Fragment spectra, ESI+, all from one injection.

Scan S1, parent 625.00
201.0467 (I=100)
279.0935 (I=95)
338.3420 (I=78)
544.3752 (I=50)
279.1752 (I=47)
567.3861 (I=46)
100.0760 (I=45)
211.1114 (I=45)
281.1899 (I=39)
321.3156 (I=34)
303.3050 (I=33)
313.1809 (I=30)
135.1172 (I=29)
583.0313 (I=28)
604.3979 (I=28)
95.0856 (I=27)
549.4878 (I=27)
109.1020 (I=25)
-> Reads as siloxane background ion. This scan alone may not settle the call. Estimated probability 0.93. RT = 763 s

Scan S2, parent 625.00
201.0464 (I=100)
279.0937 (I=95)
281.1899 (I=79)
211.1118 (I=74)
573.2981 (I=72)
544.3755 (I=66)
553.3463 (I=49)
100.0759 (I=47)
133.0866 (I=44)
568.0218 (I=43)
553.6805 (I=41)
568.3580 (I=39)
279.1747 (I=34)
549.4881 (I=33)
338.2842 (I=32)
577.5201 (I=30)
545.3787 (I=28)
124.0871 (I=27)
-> Reads as siloxane background ion. This scan alone may not settle the call. Estimated probability 0.93. RT = 764 s

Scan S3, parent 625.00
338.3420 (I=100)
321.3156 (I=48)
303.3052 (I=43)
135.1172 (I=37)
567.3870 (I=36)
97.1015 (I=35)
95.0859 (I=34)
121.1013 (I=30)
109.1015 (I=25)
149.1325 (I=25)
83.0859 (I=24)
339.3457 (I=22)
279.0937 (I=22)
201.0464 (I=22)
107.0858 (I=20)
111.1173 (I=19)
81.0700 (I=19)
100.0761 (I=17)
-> Reads as siloxane background ion. This scan alone may not settle the call. Estimated probability 0.93. RT = 763 s

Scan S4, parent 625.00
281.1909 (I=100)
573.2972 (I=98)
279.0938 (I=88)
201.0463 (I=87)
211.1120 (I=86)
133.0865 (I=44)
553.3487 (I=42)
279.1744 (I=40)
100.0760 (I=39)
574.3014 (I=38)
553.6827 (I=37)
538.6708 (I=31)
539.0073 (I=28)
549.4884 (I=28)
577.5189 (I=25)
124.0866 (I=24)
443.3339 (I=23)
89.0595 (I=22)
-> Reads as siloxane background ion. This scan alone may not settle the call. Estimated probability 0.93. RT = 765 s

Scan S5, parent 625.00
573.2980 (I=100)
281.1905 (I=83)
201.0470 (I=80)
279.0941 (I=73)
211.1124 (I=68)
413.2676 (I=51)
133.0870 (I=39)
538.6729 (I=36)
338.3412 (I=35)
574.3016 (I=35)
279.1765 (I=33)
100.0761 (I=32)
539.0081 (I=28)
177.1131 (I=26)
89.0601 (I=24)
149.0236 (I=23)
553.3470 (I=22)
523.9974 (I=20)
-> Reads as siloxane background ion. This scan alone may not settle the call. Estimated probability 0.93. RT = 765 s

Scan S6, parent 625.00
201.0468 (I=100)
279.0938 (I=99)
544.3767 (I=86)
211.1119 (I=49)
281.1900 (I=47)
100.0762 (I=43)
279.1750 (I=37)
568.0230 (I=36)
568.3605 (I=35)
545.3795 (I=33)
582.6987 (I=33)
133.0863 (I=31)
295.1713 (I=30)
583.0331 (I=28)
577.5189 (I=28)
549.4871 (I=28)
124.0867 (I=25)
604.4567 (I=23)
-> Reads as siloxane background ion. This scan alone may not settle the call. Estimated probability 0.93. RT = 764 s

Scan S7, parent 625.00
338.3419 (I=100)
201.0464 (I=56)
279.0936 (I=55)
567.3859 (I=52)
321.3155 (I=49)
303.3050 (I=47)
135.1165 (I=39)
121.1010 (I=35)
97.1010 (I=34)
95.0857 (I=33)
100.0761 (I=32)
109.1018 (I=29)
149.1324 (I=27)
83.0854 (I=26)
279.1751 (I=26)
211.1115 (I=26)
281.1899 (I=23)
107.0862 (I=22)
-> Reads as siloxane background ion. This scan alone may not settle the call. Estimated probability 0.93. RT = 763 s

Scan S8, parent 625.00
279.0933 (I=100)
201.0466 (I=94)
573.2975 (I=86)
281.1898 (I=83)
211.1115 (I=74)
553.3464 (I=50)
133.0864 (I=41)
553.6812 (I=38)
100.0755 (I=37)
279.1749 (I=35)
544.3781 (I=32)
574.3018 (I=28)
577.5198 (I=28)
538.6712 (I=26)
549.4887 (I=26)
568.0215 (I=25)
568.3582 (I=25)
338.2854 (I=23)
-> Reads as siloxane background ion. This scan alone may not settle the call. Estimated probability 0.93. RT = 765 s

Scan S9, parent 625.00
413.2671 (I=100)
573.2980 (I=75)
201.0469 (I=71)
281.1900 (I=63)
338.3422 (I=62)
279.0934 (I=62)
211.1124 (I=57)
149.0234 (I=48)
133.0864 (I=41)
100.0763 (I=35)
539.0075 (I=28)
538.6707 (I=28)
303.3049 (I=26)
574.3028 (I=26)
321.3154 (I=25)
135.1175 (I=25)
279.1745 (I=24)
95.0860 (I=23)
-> Reads as siloxane background ion. This scan alone may not settle the call. Estimated probability 0.93. RT = 766 s

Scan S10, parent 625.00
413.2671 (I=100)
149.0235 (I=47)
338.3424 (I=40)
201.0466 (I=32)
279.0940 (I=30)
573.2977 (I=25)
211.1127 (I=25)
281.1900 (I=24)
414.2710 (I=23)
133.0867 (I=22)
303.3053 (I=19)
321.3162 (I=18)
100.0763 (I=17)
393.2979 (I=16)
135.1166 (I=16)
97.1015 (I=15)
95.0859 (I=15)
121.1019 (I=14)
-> Reads as siloxane background ion. This scan alone may not settle the call. Estimated probability 0.93. RT = 766 s

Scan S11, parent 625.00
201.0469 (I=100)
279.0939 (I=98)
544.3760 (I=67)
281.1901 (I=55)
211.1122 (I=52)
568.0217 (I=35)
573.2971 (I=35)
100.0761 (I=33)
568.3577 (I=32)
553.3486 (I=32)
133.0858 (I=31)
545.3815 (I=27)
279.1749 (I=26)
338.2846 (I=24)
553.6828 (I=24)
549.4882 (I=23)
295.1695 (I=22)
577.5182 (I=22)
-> Reads as siloxane background ion. This scan alone may not settle the call. Estimated probability 0.93. RT = 764 s

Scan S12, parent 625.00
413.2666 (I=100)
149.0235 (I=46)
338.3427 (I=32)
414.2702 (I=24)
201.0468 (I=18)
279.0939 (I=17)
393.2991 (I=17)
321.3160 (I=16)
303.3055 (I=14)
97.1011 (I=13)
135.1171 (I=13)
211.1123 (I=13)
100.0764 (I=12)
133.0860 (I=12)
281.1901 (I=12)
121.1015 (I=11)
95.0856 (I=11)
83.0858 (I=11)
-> Reads as siloxane background ion. This scan alone may not settle the call. Estimated probability 0.93. RT = 766 s

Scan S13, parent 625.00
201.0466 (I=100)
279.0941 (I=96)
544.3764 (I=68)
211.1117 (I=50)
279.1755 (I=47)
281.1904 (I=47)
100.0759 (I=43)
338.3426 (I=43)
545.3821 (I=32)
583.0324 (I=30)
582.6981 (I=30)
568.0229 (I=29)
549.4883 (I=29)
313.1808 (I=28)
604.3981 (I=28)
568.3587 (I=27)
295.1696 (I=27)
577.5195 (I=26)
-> Reads as siloxane background ion. This scan alone may not settle the call. Estimated probability 0.93. RT = 763 s

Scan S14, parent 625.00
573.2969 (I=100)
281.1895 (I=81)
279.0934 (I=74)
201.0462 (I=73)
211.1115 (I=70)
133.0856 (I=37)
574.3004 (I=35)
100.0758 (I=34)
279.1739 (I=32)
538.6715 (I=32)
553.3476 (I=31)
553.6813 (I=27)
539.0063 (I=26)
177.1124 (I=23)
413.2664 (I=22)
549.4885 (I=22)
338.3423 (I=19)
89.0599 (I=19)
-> Reads as siloxane background ion. This scan alone may not settle the call. Estimated probability 0.93. RT = 765 s

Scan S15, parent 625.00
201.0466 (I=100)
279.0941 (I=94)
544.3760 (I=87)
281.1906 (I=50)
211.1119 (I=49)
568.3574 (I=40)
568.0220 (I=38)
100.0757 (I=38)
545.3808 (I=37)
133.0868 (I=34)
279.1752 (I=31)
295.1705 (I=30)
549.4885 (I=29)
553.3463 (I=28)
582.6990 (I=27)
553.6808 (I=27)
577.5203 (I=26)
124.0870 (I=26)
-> Reads as siloxane background ion. This scan alone may not settle the call. Estimated probability 0.93. RT = 764 s

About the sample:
Source given for the study: cover crops
Material: root exudate
Method: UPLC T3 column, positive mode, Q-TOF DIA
Setting: hydroponic
Dataset: CoverCrop RootExudates LCMS/MS DIA
Repository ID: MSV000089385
